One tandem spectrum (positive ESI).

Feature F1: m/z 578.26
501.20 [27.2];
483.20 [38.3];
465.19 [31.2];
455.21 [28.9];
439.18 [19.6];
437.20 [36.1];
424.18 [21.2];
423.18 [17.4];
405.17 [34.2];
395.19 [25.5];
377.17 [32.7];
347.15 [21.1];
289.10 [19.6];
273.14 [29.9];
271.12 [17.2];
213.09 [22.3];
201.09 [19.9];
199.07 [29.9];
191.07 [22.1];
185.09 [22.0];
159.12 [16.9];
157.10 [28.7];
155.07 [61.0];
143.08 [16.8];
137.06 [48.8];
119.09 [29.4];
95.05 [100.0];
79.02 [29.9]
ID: Ion formula probably C29H40NO11+. Eluted at 3.1 min.

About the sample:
MS platform: Maxis II HD Bruker q-TOF
Run type: standard
Project: NIH NPAC ACONN Natural Products 2179 Standards analyzed by untargeted LC-MS/MS in positive ion mode part 2
Repository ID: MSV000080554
